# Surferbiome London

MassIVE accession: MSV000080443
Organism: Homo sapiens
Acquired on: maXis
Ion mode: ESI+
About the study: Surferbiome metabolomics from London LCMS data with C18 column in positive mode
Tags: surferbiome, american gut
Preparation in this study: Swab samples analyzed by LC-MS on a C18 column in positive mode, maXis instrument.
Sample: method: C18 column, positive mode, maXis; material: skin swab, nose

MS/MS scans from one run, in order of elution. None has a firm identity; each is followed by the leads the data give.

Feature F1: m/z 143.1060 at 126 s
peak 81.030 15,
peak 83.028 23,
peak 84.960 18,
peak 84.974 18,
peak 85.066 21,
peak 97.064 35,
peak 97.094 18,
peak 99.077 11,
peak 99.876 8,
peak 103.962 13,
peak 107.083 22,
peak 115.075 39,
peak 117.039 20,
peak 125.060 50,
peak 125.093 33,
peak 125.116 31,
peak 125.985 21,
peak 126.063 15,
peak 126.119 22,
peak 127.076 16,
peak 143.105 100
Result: Best ion formula, uncertain: C8H15O2+. A better scan would help confirm this.

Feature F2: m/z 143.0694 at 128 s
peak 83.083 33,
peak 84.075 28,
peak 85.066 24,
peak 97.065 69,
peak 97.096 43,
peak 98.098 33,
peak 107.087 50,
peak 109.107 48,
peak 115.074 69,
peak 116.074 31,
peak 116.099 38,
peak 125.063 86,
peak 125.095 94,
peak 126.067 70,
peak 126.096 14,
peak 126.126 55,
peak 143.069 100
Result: The ion is C7H11O3+. A better scan would help confirm this. Much of the strong signal is not assigned to this ion.

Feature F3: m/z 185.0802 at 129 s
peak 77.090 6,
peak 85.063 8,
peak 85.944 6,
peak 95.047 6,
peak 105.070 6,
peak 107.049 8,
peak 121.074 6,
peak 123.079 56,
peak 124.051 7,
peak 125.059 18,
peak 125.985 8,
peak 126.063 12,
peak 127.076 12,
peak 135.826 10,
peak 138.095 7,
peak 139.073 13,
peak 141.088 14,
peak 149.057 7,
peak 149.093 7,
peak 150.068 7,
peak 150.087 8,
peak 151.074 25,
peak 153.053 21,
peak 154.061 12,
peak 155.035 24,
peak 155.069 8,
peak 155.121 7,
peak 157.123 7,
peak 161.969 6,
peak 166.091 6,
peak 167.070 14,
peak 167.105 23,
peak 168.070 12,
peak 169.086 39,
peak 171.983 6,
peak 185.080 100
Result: The ion is C9H13O4+. A better scan would help confirm this.

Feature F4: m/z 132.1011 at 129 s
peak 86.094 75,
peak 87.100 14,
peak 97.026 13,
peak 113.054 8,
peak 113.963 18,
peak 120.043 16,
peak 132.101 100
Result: The ion is C6H14NO2+. A better scan would help confirm this.

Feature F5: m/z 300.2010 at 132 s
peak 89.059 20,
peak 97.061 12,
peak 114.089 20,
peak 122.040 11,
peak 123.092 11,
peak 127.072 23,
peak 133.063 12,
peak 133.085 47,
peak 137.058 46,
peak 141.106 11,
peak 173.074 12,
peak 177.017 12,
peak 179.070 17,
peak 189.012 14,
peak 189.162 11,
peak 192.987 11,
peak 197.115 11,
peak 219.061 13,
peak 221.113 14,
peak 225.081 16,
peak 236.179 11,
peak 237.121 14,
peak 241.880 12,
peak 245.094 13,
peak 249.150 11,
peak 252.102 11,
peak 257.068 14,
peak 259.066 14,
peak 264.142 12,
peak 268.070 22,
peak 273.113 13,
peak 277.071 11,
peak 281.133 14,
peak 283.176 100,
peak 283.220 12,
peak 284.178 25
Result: Best ion formula, uncertain: C12H30NO7+. A better scan would help confirm this. Much of the strong signal is not assigned to this ion.

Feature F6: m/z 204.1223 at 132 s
peak 81.028 5,
peak 81.064 5,
peak 83.085 4 C6H11+ (loss of C3H7NO4),
peak 93.069 6 C7H9+ (loss of C2H9NO4),
peak 95.083 14,
peak 105.072 6,
peak 107.082 6,
peak 111.077 6,
peak 113.059 5 C6H9O2+ (loss of C3H9NO2),
peak 121.098 5,
peak 123.080 26 C8H11O+ (loss of CH7NO3),
peak 123.112 6,
peak 124.085 6,
peak 125.058 7 C7H9O2+ (loss of C2H9NO2),
peak 126.090 5,
peak 131.000 6,
peak 133.063 6,
peak 133.105 6,
peak 139.031 5,
peak 139.074 5 C8H11O2+ (loss of CH7NO2),
peak 141.090 19 C8H13O2+ (loss of CH5NO2),
peak 142.090 5,
peak 151.074 24 C9H11O2+ (loss of 2 H2O + NH3),
peak 152.076 5,
peak 154.049 5,
peak 157.108 5,
peak 167.030 5,
peak 167.108 9,
peak 169.084 30,
peak 170.085 4,
peak 180.042 6,
peak 185.114 6,
peak 186.872 5,
peak 187.095 100 C9H15O4+ (loss of NH3),
peak 188.098 20,
peak 197.048 6
Result: Likely formula C9H14O4 ([M+NH4]+, ion C9H18NO4+). A better scan would help confirm this.

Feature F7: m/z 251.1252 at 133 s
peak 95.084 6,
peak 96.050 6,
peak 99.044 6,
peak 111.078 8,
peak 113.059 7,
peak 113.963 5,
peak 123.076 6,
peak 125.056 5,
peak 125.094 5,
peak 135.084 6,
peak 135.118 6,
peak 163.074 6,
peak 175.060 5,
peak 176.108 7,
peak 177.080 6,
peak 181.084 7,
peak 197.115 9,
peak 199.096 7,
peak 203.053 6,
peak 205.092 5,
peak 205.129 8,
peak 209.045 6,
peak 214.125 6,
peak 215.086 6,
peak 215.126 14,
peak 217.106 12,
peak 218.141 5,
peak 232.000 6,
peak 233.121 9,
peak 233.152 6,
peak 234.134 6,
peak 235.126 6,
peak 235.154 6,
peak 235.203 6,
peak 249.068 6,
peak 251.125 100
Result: Tentatively the lipid FA 12:2;O2 (C12H20O4, [M+Na]+).

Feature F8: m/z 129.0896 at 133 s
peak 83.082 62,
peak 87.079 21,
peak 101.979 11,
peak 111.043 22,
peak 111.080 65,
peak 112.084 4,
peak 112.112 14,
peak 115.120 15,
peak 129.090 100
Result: Mass differences fit C2H2O to 87.079.

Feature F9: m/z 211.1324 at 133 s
peak 95.050 5,
peak 99.042 17,
peak 104.996 5,
peak 105.032 46 C7H5O+ (loss of C5H14O2),
peak 106.038 5,
peak 107.052 6,
peak 109.066 5,
peak 113.097 6,
peak 114.084 5,
peak 121.038 5,
peak 126.096 5,
peak 129.069 5 C10H9+ (loss of C2H10O3),
peak 129.085 5,
peak 130.090 6,
peak 135.082 5,
peak 139.073 5,
peak 149.059 100 C9H9O2+ (loss of C3H10O),
peak 150.064 10,
peak 151.065 7,
peak 152.120 6,
peak 153.086 8,
peak 154.097 5,
peak 163.039 8,
peak 165.089 9,
peak 169.117 9,
peak 175.112 5,
peak 177.133 5,
peak 183.095 6,
peak 188.089 5,
peak 191.056 5,
peak 192.068 7,
peak 193.135 16,
peak 195.100 7 C11H15O3+ (loss of CH4),
peak 195.153 6,
peak 199.961 6,
peak 202.227 6
Result: Best ion formula, uncertain: C12H19O3+.

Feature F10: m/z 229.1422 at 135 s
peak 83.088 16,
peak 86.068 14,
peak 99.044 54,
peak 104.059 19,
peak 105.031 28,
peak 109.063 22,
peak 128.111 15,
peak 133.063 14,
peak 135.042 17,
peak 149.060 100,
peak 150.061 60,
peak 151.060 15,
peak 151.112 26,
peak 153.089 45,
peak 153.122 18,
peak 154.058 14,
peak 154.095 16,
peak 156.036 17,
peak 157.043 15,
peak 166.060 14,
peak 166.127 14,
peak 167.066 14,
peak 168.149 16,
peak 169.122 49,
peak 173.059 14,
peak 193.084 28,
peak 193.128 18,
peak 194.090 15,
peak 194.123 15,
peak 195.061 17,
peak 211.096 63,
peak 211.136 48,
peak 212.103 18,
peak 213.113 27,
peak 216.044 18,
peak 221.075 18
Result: The ion is C12H21O4+. A better scan would help confirm this. Much of the strong signal is not assigned to this ion.

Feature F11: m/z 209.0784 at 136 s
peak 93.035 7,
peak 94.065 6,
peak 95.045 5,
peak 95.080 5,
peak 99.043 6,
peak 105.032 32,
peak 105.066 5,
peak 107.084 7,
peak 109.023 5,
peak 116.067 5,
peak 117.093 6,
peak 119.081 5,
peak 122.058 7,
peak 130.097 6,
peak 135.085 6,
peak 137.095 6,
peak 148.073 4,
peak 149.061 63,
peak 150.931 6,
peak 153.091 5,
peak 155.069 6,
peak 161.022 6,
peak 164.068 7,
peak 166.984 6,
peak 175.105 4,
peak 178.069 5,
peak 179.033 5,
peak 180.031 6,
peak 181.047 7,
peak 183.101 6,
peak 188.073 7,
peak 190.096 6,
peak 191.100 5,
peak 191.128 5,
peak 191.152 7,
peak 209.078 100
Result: Best ion formula, uncertain: C9H14NaO4+. A better scan would help confirm this.

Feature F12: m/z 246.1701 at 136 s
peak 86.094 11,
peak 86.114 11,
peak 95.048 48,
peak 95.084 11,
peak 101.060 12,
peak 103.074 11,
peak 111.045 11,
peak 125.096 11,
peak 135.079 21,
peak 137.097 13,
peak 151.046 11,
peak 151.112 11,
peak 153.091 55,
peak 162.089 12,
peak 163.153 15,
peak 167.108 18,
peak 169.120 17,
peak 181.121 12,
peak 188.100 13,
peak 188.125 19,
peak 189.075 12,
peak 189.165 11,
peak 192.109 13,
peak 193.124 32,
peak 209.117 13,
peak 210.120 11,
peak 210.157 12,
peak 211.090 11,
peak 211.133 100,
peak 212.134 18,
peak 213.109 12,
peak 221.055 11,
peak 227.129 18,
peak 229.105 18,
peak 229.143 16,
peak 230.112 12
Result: The ion is C12H24NO4+.

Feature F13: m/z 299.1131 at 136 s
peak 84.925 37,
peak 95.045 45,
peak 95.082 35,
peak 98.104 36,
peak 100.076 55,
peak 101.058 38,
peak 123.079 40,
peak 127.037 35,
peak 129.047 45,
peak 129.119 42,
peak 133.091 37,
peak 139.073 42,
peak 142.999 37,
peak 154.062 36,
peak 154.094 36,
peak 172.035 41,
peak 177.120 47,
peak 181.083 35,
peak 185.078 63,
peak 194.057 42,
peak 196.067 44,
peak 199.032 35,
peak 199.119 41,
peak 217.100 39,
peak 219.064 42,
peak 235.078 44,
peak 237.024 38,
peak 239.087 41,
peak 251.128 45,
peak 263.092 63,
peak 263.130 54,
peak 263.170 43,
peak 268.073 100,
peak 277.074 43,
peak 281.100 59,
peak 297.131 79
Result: Best ion formula, uncertain: C14H19O7+. Much of the strong signal is not assigned to this ion.

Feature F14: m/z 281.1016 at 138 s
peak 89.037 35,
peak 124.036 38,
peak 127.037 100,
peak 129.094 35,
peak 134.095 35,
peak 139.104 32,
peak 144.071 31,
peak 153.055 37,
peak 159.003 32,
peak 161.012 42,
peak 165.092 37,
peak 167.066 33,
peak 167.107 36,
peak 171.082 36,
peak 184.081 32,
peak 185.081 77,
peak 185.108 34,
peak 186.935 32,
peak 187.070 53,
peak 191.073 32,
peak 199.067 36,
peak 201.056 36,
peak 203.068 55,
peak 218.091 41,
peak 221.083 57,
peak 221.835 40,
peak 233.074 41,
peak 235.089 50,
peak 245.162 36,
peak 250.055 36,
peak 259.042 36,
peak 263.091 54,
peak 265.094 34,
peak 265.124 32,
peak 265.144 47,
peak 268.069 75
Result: Best ion formula, uncertain: C14H17O6+. A better scan would help confirm this. Much of the strong signal is not assigned to this ion.

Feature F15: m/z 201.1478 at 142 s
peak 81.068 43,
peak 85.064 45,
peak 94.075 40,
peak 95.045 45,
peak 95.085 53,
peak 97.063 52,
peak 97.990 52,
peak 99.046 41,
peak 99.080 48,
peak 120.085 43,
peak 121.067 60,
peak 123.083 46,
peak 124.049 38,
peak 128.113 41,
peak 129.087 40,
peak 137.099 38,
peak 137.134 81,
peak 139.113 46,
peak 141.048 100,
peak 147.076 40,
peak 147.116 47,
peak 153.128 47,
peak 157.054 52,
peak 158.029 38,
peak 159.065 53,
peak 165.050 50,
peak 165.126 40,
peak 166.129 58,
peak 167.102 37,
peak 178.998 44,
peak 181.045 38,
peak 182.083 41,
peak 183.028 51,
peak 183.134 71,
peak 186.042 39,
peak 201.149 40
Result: Best ion formula, uncertain: C11H21O3+. A better scan would help confirm this. Much of the strong signal is not assigned to this ion.

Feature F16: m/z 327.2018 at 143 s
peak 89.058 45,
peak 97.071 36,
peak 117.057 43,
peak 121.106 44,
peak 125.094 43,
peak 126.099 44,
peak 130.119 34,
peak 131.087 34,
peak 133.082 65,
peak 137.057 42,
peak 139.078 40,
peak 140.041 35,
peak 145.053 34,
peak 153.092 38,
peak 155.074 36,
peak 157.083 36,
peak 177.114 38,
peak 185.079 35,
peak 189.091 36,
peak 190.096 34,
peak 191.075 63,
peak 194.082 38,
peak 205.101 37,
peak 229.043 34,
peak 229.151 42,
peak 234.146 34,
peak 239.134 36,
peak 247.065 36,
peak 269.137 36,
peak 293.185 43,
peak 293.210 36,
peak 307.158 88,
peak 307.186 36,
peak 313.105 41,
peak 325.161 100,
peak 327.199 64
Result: Best ion formula, uncertain: C14H31O8+. A better scan would help confirm this. Much of the strong signal is not assigned to this ion.
